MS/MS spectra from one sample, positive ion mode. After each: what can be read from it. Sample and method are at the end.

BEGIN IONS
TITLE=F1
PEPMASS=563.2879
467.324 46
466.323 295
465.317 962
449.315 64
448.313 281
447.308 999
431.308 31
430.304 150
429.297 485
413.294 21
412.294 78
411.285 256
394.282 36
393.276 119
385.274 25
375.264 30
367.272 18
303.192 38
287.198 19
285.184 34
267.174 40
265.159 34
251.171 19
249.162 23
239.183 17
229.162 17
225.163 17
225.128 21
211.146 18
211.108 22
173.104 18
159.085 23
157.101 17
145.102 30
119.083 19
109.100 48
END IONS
Best ion formula, uncertain: C27H47O10S+. A better scan would help confirm this. (p = 0.84). Observed at 226 s.
Peak assignments: m/z 109.100 C8H13+; m/z 429.297 C24H45O4S+ (C3H2O6 lost); m/z 447.308 C24H47O5S+ (C3O5 lost); m/z 465.317 C27H45O6+ (H2O4S lost)

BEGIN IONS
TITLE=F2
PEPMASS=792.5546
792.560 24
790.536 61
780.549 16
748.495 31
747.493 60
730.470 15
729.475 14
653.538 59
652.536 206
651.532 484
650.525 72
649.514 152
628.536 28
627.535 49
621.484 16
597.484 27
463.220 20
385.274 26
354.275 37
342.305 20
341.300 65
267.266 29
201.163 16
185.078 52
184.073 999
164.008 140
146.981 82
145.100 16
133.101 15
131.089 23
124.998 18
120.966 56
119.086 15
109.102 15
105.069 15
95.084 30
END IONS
Best ion formula, uncertain: C45H79NO8P+. A better scan would help confirm this. (p = 0.87). Observed at 477 s.
Peak assignments: m/z 341.300 C21H41O3+; m/z 627.535 C41H71O4+ (C4H8NO4P lost); m/z 650.525 C39H73NO4P+ (C6H6O4 lost); m/z 651.532 C43H71O4+ (C2H8NO4P lost); m/z 747.493 C43H72O8P+ (C2H7N lost); m/z 792.560 precursor

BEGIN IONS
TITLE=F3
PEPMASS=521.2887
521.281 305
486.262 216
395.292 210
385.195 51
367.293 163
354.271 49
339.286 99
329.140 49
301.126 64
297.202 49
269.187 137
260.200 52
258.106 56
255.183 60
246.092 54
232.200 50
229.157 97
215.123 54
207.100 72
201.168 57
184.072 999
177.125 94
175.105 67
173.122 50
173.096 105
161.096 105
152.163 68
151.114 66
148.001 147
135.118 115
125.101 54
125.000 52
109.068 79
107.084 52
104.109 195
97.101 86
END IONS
Small ions: 135.118 C10H15+, 97.101 C7H13+. Observed at 390 s.

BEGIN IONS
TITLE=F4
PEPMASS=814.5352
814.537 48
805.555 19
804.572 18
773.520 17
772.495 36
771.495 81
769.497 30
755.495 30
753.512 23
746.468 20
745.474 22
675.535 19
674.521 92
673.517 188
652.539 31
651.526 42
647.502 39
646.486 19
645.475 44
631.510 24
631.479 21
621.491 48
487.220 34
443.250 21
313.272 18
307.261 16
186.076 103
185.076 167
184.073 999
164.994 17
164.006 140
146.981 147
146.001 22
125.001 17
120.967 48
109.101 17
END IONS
Best ion formula, uncertain: C45H78NNaO8P+. Class: Glycerophospholipids. (p = 0.78). Observed at 441 s.
Peak assignments: m/z 120.967 C2H2O4P+; m/z 146.981 C2H5NaO4P+; m/z 771.495 C43H73NaO8P+ (C2H5N lost); m/z 814.537 precursor

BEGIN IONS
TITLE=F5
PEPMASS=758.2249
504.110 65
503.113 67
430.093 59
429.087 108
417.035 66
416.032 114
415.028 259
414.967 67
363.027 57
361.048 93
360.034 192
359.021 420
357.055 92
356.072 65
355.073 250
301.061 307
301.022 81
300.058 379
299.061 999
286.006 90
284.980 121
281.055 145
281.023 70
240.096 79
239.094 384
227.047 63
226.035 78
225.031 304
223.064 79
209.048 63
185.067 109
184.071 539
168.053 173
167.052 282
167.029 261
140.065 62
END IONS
Reads as siloxane background ion. (p = 0.95). Observed at 319 s.

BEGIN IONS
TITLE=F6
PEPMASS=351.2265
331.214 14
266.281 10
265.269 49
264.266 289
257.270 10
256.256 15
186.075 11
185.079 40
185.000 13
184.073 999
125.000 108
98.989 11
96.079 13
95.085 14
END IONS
Candidate ion formulas, none certain: C19H31N2O4+ (57% of fragment height). Observed at 432 s.

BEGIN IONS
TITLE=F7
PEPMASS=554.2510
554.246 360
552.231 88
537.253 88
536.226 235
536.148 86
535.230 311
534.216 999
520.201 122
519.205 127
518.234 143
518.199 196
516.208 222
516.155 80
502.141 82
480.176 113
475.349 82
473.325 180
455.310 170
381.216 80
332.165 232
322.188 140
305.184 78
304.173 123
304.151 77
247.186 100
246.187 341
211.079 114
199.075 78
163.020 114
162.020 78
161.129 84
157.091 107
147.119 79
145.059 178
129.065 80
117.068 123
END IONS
Mass differences fit 2 H2O to 518.234. Small ions: 145.059 C5H9N2O3+. Observed at 288 s.

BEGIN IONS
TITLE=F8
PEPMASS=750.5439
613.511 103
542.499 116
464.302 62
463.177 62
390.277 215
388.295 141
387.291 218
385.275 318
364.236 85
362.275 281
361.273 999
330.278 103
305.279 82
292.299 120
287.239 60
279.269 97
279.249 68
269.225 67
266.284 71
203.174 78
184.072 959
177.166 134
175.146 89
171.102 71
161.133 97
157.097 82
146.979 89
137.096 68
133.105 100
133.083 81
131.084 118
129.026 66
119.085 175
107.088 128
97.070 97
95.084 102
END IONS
Best ion formula, uncertain: C43H77NO7P+. Class: Glycerophospholipids. (p = 0.84). Observed at 400 s.
Peak assignments: m/z 95.084 C7H11+; m/z 119.085 C9H11+; m/z 131.084 C10H11+; m/z 137.096 C9H13O+; m/z 161.133 C12H17+; m/z 171.102 C9H15O3+; m/z 175.146 C13H19+; m/z 266.284 C18H36N+; m/z 269.225 C20H29+; m/z 279.269 C19H35O+; m/z 287.239 C20H31O+; m/z 292.299 C20H38N+; m/z 330.278 C22H36NO+; m/z 361.273 C23H37O3+; m/z 387.291 C25H39O3+

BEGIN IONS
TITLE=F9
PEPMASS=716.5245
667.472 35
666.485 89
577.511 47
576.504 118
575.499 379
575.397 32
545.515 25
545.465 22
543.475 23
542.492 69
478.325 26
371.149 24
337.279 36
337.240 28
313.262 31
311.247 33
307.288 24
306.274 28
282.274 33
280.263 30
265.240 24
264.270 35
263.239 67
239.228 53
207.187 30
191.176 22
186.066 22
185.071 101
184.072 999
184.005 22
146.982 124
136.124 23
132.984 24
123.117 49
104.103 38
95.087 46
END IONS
The ion is C39H75NO8P+. Class: Glycerophospholipids. A better scan would help confirm this. (p = 0.95). Observed at 399 s.
Peak assignments: m/z 95.087 C7H11+; m/z 123.117 C9H15+; m/z 146.982 C4H4O4P+; m/z 263.239 C18H31O+; m/z 542.492 C36H64NO2+ (C3H11O6P lost); m/z 575.499 C37H67O4+ (C2H8NO4P lost)

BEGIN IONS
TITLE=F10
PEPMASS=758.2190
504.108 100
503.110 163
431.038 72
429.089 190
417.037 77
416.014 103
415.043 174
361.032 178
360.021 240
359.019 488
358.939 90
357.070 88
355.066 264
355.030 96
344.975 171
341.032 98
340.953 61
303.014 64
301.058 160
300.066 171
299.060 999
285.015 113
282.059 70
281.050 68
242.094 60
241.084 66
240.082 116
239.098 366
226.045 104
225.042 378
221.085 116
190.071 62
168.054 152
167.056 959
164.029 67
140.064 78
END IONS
Reads as siloxane background ion. (p = 0.95). Observed at 101 s.

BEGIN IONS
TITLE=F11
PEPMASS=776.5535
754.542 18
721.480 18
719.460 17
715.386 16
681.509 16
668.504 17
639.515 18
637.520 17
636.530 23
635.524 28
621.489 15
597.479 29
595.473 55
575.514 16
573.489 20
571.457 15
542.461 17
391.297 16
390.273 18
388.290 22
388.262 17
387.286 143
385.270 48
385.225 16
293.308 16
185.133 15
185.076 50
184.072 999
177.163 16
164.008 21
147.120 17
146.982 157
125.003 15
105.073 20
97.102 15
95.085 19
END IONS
Best ion formula, uncertain: C45H79NO7P+. Class: Glycerophospholipids. (p = 0.63). Observed at 447 s.
Peak assignments: m/z 387.286 C25H39O3+

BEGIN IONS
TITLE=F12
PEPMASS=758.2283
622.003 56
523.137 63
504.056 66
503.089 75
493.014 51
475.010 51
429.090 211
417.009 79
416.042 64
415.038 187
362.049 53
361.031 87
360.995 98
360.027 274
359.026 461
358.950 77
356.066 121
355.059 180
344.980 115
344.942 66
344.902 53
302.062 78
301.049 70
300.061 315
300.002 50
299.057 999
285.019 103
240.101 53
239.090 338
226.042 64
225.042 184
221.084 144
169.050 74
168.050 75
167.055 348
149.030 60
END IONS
Best ion formula, uncertain: C36H40NO17+. (p = 0.52). Observed at 167 s.
Peak assignments: m/z 167.055 C5H11O6+; m/z 168.050 C4H10NO6+; m/z 169.050 C8H9O4+; m/z 239.090 C12H15O5+; m/z 240.101 C15H14NO2+; m/z 300.002 C3H10NO15+; m/z 362.049 C16H12NO9+; m/z 475.010 C20H11O14+; m/z 504.056 C18H18NO16+

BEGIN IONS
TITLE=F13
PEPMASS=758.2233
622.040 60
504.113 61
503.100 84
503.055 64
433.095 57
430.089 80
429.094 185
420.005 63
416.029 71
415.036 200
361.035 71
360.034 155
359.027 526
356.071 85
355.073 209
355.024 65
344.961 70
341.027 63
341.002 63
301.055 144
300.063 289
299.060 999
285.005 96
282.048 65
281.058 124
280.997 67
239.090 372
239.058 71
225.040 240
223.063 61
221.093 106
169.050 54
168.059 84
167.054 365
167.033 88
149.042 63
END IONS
Reads as siloxane background ion. (p = 0.95). Observed at 69 s.

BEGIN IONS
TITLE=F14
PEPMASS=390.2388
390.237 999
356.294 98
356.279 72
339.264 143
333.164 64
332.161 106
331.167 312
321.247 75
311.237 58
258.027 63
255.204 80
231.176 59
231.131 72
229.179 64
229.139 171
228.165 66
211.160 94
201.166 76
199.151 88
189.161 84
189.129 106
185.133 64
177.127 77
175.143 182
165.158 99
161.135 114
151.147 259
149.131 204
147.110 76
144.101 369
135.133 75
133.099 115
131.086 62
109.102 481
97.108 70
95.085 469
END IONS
Mass differences fit C3H9N to 331.167. Small ions: 109.102 C8H13+. Observed at 312 s.

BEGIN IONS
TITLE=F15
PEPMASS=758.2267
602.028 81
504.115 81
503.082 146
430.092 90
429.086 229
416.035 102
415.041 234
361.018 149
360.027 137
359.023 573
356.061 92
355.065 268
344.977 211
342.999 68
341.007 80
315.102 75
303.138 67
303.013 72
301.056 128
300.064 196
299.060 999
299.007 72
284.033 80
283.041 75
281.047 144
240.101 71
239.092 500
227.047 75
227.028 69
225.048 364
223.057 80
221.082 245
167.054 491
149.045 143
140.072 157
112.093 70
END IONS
Reads as siloxane background ion. (p = 0.95). Observed at 204 s.

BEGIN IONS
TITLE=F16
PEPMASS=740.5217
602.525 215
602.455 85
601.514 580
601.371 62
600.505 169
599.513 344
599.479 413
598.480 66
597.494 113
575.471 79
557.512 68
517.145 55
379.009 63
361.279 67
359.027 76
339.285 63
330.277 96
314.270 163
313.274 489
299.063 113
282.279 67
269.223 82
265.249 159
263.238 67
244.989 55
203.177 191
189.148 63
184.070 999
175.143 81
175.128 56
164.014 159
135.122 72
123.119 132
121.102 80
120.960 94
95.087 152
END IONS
Best ion formula, uncertain: C41H75NO8P+. Class: Glycerophospholipids. (p = 0.76). Observed at 399 s.
Peak assignments: m/z 121.102 C9H13+; m/z 189.148 C10H21O3+; m/z 203.177 C15H23+; m/z 263.238 C18H31O+; m/z 269.223 C20H29+; m/z 282.279 C18H36NO+; m/z 313.274 C19H37O3+; m/z 314.270 C18H36NO3+; m/z 330.277 C22H36NO+; m/z 339.285 C21H39O3+; m/z 557.512 C34H69O5+ (C7H6NO3P lost); m/z 599.479 C35H68O5P+ (C6H7NO3 lost); m/z 599.513 C36H72O4P+ (C5H3NO4 lost); m/z 600.505 C35H71NO4P+ (C6H4O4 lost)

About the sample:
Source given for the study: animalia
MS platform: maXis
Preparation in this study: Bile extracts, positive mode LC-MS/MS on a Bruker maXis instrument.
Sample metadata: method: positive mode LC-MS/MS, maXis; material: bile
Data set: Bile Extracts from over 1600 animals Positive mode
